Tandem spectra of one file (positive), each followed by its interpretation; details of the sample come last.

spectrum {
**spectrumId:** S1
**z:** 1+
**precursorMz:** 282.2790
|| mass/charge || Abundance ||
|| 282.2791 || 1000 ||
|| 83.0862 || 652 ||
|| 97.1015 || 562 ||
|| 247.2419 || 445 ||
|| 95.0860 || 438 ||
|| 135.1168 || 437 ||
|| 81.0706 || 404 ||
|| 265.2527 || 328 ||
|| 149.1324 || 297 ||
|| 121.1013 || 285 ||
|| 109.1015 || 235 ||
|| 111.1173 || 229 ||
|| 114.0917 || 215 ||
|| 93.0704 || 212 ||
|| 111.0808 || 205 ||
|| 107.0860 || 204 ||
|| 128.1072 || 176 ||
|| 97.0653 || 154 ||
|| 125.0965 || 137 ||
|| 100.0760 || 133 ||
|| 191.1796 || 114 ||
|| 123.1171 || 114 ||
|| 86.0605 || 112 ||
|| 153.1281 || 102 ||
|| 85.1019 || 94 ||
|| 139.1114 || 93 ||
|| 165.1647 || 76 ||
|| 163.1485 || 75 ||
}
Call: A weak lead: FA 18:1 amide, C18H35NO, [M+H]+. Observed at 24 s.
Annotated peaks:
81.0706 = C6H9+
83.0862 = C6H11+
85.1019 = C6H13+
86.0605 = C4H8NO+
93.0704 = C7H9+
95.0860 = C7H11+
97.0653 = C6H9O+
97.1015 = C7H13+
100.0760 = C5H10NO+
107.0860 = C8H11+
109.1015 = C8H13+
111.0808 = C7H11O+
111.1173 = C8H15+
114.0917 = C6H12NO+
121.1013 = C9H13+
123.1171 = C9H15+
125.0965 = C8H13O+
128.1072 = C7H14NO+
135.1168 = C10H15+
139.1114 = C9H15O+
149.1324 = C11H17+
153.1281 = C10H17O+
165.1647 = C12H21+
247.2419 = C18H31+ loss of H2O + NH3
265.2527 = C18H33O+ loss of NH3
282.2791 = C18H36NO+ precursor

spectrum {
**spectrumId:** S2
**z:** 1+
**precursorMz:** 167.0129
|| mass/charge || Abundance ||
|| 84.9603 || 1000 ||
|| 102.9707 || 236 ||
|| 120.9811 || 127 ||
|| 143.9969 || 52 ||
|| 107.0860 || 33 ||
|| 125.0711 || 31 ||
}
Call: Likely inorganic or metal-containing ion. Observed at 36 s.

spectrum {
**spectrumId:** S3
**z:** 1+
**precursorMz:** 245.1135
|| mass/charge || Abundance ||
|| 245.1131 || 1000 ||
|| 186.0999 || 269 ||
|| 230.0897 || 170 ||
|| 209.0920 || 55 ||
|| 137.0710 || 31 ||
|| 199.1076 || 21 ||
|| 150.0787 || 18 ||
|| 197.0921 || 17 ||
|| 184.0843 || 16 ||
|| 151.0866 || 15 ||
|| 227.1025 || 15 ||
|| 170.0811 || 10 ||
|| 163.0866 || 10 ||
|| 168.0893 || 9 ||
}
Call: Likely Palythine, COC1=C(NCC(=O)O)CC(O)(CO)CC1=N (C10H16N2O5, [M+H]+). Likely class: Carboxylic acids and derivatives. Observed at 43 s.
Chance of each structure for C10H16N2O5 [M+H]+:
Palythine, COC1=C(NCC(=O)O)CC(O)(CO)CC1=N (0.79)
not listed (0.21)
Annotated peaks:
137.0710 = C7H9N2O+
151.0866 = C8H11N2O+ loss of C2H6O4
197.0921 = C9H13N2O3+ loss of CH4O2
199.1076 = C9H15N2O3+ loss of CH2O2
209.0920 = C10H13N2O3+ loss of 2 H2O
227.1025 = C10H15N2O4+ loss of H2O
230.0897 = C9H14N2O5+•
245.1131 = C10H17N2O5+ precursor

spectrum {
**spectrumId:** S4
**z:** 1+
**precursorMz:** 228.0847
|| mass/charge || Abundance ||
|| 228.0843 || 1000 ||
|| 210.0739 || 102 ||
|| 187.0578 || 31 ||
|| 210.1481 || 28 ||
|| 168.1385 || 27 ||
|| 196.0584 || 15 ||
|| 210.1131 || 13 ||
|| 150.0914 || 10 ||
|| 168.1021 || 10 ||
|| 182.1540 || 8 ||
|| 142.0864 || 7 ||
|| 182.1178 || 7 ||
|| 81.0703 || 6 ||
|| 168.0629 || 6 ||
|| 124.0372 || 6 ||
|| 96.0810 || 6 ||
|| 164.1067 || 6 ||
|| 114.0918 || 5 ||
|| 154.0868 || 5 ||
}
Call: Ion formula probably C8H15NNaO5+. Observed at 46 s.
Annotated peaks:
81.0703 = C6H9+
96.0810 = C6H10N+
114.0918 = C6H12NO+
124.0372 = C4H7NNaO2+
142.0864 = C7H12NO2+ loss of CH3NaO3
154.0868 = C8H12NO2+ loss of H3NaO3
168.0629 = C6H11NNaO3+ loss of C2H4O2
187.0578 = C6H12NaO5+ loss of C2H3N
196.0584 = C7H11NNaO4+ loss of CH4O
210.0739 = C8H13NNaO4+ loss of H2O
228.0843 = C8H15NNaO5+ precursor

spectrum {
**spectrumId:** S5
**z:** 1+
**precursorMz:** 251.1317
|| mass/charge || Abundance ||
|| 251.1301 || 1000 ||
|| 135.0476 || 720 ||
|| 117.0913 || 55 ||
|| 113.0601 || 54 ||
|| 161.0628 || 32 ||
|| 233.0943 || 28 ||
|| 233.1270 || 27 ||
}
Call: Low-mass fragments fit 117.0913 C6H13O2+. Ranked ion formulas (unconfirmed): C11H23O4S+, score 0.41. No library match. Observed at 48 s.

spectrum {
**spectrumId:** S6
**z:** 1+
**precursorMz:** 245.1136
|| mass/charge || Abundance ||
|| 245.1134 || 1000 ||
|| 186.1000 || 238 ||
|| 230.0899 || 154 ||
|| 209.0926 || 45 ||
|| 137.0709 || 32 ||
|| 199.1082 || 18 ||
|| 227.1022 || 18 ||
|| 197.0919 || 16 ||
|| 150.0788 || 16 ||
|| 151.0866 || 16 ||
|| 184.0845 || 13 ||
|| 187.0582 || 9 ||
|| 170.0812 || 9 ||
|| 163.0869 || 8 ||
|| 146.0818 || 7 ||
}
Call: Likely Palythine, COC1=C(NCC(=O)O)CC(O)(CO)CC1=N (C10H16N2O5, [M+H]+). Likely class: Carboxylic acids and derivatives. Observed at 49 s.
Chance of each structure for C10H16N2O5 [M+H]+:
Palythine, COC1=C(NCC(=O)O)CC(O)(CO)CC1=N (0.79)
not listed (0.21)
Annotated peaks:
137.0709 = C7H9N2O+
151.0866 = C8H11N2O+ loss of C2H6O4
197.0919 = C9H13N2O3+ loss of CH4O2
199.1082 = C9H15N2O3+ loss of CH2O2
209.0926 = C10H13N2O3+ loss of 2 H2O
230.0899 = C9H14N2O5+•
245.1134 = C10H17N2O5+ precursor

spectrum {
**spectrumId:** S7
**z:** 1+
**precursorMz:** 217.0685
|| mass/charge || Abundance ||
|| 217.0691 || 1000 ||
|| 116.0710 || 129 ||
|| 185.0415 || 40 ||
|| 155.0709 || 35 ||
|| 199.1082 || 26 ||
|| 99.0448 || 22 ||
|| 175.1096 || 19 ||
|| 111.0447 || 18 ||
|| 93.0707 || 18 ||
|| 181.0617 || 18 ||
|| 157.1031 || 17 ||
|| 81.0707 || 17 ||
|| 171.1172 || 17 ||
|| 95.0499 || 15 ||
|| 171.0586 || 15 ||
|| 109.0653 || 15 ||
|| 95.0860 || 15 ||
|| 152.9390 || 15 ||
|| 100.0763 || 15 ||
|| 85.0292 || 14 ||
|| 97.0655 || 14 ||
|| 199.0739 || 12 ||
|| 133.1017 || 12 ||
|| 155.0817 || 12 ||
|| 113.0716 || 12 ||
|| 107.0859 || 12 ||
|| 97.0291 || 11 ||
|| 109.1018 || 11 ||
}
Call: C7H14NaO6+; most likely C7H14O6 as [M+Na]+. No structure assigned. Observed at 50 s.

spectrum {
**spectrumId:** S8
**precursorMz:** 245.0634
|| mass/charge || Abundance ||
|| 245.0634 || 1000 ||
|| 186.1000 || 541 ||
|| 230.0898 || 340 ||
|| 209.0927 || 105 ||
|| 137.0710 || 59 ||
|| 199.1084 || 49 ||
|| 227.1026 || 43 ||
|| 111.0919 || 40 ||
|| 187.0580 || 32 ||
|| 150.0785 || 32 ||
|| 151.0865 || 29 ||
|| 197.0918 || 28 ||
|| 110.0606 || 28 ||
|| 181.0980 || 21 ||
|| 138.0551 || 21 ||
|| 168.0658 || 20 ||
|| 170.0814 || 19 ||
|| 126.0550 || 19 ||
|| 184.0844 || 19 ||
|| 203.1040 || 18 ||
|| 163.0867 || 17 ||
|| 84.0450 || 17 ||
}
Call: Low-mass fragments fit 137.0710 C7H9N2O+, 110.0606 C6H8NO+. No confident formula. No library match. Observed at 51 s.

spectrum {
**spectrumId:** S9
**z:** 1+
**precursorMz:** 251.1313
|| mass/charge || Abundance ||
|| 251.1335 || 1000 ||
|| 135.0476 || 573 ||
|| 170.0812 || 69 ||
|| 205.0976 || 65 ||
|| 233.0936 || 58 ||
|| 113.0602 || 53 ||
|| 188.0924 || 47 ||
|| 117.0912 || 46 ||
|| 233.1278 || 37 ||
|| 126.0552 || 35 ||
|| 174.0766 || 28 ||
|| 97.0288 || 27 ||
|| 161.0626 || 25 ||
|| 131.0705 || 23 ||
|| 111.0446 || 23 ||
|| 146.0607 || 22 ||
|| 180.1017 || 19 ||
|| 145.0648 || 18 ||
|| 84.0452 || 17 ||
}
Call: Low-mass fragments fit 117.0912 C6H13O2+. Ranked ion formulas (unconfirmed): C11H23O4S+, score 0.12. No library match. Observed at 54 s.

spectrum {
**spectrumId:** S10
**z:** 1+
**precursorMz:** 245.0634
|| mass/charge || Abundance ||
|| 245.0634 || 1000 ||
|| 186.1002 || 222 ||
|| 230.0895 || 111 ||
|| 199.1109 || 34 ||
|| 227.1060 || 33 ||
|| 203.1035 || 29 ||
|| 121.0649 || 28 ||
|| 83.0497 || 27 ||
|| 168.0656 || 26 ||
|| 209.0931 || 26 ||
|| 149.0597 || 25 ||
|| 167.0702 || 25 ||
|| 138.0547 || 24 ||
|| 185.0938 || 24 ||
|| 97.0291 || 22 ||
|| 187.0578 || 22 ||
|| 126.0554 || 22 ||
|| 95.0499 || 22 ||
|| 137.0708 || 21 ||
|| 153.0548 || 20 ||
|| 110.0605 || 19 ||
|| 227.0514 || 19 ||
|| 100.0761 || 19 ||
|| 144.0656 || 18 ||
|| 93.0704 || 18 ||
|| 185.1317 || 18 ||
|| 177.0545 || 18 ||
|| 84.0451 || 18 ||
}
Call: Ion formula probably C8H14NaO7+. Another ion of the same compound would help confirm this. Observed at 57 s.

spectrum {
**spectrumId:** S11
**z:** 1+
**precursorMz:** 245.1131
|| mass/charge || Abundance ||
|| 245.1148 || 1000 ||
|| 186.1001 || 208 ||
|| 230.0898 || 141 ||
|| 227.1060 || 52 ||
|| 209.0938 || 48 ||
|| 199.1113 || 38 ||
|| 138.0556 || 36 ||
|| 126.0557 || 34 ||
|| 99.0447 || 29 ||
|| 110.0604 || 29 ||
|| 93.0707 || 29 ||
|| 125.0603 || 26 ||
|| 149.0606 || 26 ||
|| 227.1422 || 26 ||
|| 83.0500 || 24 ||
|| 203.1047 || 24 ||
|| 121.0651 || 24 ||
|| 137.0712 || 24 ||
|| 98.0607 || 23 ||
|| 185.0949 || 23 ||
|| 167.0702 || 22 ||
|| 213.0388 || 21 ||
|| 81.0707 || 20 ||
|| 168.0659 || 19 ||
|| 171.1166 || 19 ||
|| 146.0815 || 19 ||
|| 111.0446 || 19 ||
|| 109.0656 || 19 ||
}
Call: Likely palythine, COC1C(=N)CC(O)(CO)CC1=NCC(=O)O (C10H16N2O5, [M+H]+). Observed at 61 s.
Chance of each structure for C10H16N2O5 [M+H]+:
palythine, COC1C(=N)CC(O)(CO)CC1=NCC(=O)O (0.83)
5,6-dihydrothymidine, CC1CN(C2CC(O)C(CO)O2)C(=O)N=C1O (0.10)
not listed (0.07)
Annotated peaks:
81.0707 = C6H9+
83.0500 = C5H7O+
93.0707 = C7H9+
98.0607 = C5H8NO+
99.0447 = C5H7O2+
109.0656 = C7H9O+
110.0604 = C6H8NO+
111.0446 = C6H7O2+
121.0651 = C8H9O+
125.0603 = C7H9O2+
126.0557 = C6H8NO2+
137.0712 = C7H9N2O+
138.0556 = C7H8NO2+
146.0815 = C6H12NO3+ loss of C4H5NO2
149.0606 = C9H9O2+ loss of CH8N2O3
167.0702 = C9H11O3+ loss of CH6N2O2
168.0659 = C8H10NO3+ loss of C2H7NO2
230.0898 = C9H14N2O5+•
245.1148 = C10H17N2O5+ precursor

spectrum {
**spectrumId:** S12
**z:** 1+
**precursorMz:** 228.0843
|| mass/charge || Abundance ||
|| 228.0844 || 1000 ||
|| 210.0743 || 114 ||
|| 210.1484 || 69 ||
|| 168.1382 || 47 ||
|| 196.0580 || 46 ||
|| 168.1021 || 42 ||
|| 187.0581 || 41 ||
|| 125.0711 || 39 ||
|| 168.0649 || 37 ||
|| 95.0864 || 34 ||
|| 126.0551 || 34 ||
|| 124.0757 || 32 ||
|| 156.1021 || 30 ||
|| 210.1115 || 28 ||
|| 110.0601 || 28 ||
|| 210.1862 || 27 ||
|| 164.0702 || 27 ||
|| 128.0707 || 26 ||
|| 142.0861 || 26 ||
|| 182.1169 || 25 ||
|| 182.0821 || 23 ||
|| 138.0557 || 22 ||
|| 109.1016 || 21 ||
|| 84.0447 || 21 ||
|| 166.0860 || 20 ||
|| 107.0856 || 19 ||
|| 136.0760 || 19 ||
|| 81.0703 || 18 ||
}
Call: Ion formula probably C8H15NNaO5+. Observed at 61 s.
Chance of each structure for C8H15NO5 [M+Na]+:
2-(Acetylamino)-2,6-Dideoxy-Alpha-Galactopyranose, CC(=O)NC1C(O)OC(C)C(O)C1O (0.46)
not listed (0.54)
Annotated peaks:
81.0703 = C6H9+
84.0447 = C4H6NO+
95.0864 = C7H11+
107.0856 = C8H11+
110.0601 = C6H8NO+
124.0757 = C7H10NO+
126.0551 = C6H8NO2+
128.0707 = C6H10NO2+
136.0760 = C8H10NO+ loss of H5NaO4
138.0557 = C7H8NO2+ loss of CH7NaO3
142.0861 = C7H12NO2+ loss of CH3NaO3
187.0581 = C6H12NaO5+ loss of C2H3N
196.0580 = C7H11NNaO4+ loss of CH4O
210.0743 = C8H13NNaO4+ loss of H2O
228.0844 = C8H15NNaO5+ precursor

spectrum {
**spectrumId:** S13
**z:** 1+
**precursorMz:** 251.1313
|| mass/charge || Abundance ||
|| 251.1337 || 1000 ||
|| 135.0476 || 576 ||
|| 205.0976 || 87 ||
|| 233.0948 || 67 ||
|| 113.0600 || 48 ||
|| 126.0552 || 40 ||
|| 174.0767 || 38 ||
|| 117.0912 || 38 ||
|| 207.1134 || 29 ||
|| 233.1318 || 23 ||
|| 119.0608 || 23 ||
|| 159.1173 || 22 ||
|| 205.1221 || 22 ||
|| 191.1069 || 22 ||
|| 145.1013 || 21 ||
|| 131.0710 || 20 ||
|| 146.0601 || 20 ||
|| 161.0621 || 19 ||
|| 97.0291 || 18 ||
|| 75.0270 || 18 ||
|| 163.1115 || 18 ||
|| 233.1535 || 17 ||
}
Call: Low-mass fragments fit 117.0912 C6H13O2+. Ranked ion formulas (unconfirmed): C11H23O4S+, score 0.28. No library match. Observed at 64 s.

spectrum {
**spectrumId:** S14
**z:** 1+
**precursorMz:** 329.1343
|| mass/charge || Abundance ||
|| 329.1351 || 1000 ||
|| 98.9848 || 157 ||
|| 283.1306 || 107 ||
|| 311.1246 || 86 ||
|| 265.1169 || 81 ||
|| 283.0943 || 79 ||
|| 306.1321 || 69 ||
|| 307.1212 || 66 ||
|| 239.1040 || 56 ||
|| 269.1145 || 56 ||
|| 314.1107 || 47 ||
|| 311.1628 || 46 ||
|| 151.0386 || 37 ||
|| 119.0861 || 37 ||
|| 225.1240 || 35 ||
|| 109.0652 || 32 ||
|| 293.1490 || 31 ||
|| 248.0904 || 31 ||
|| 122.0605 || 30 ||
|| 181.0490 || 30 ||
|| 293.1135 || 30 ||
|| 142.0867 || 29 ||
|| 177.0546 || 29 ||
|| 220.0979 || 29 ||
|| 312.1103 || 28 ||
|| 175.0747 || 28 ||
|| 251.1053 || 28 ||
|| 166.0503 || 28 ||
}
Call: Ion formula probably C14H21N2O7+. Observed at 74 s.
Chance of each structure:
CC=C(N=C1CC(O)(CO)CC(NCC(=O)O)=C1OC)C(=O)O as [M+H]+ (0.19)
CC=C(NC1=C(OC)C(=NCC(=O)O)CC(O)(CO)C1)C(=O)O as [M+H]+ (0.16)
COC1=C(NC(C(=O)O)C(C)O)CC(CO)=CC1=NCC(=O)O as [M+H]+ (0.06)
Porphyra-334, COC1=C(NC(C(=O)O)C(C)O)CC(O)(CO)CC1=NCC(=O)O as [M+H-H2O]+ (0.05)
not listed (0.54)
Annotated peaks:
109.0652 = C7H9O+
119.0861 = C9H11+
122.0605 = C7H8NO+
142.0867 = C7H12NO2+
151.0386 = C8H7O3+
166.0503 = C8H8NO3+
177.0546 = C10H9O3+
220.0979 = C12H14NO3+
225.1240 = C11H17N2O3+
239.1040 = C11H15N2O4+ loss of C3H6O3
269.1145 = C12H17N2O5+ loss of C2H4O2
283.0943 = C12H15N2O6+ loss of C2H6O
283.1306 = C13H19N2O5+ loss of CH2O2
293.1135 = C14H17N2O5+ loss of 2 H2O
311.1246 = C14H19N2O6+ loss of H2O
314.1107 = C13H18N2O7+•
329.1351 = C14H21N2O7+ precursor

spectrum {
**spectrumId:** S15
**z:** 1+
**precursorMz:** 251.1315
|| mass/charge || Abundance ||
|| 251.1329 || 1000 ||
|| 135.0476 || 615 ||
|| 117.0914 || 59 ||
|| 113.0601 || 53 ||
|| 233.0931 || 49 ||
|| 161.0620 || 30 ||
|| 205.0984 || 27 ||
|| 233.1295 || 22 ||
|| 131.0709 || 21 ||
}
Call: Low-mass fragments fit 117.0914 C6H13O2+. Ranked ion formulas (unconfirmed): C11H23O4S+, score 0.20. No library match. Observed at 75 s.

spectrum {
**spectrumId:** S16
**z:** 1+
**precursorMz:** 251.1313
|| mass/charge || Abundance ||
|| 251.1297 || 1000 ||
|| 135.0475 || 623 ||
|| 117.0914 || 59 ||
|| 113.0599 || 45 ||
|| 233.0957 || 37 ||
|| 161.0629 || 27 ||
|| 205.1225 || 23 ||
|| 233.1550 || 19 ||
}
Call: Low-mass fragments fit 117.0914 C6H13O2+. Ranked ion formulas (unconfirmed): C11H23O4S+, score 0.42. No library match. Observed at 80 s.

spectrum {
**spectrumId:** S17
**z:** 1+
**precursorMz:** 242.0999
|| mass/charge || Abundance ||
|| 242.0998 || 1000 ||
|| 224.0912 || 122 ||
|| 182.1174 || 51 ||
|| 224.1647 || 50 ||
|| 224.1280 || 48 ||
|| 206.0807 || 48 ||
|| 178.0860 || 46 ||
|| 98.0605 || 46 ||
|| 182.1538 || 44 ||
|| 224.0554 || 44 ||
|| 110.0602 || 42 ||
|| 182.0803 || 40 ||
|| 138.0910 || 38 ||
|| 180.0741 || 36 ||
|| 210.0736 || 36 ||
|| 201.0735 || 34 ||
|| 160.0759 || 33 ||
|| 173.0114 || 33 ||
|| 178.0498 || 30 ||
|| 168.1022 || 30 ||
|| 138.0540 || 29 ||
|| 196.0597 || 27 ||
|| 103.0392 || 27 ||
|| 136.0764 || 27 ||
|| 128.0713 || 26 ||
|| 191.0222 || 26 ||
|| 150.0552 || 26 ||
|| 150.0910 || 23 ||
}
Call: Ion formula C9H17NNaO5+; adduct and structure open. Another ion of the same compound would help confirm this. Observed at 81 s.

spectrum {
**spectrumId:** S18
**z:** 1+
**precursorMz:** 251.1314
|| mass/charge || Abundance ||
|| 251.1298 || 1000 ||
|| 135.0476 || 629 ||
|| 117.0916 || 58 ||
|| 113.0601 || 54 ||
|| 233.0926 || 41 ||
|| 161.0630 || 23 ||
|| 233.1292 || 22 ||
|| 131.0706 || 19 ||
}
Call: Ranked ion formulas (unconfirmed): C11H23O4S+, score 0.85. If right, neutral C11H22O4S, [M+H]+. Assuming C11H23O4S+: peaks explained: 135.0476 C5H11O2S+, 117.0916 C6H13O2+, 113.0601 C6H9O2+. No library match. Observed at 85 s.

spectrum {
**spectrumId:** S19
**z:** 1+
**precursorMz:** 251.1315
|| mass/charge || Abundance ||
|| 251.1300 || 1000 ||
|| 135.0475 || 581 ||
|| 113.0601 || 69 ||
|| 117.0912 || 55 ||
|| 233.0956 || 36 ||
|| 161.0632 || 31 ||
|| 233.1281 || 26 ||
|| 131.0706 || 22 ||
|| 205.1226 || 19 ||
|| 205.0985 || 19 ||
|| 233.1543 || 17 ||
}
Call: Low-mass fragments fit 117.0912 C6H13O2+. Ranked ion formulas (unconfirmed): C11H23O4S+, score 0.28. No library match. Observed at 91 s.

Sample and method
Source given for the study: environmental samples
MS platform: Q Exactive
Preparation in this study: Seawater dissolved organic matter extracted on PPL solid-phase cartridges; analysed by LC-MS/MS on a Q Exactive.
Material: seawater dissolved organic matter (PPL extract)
Extract: PPL solid phase extraction
Setting: coastal survey (SMART)
Title: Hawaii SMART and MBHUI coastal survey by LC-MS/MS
Keywords: DOM, Hawaii, Non-targeted LC-MS/MS
Repository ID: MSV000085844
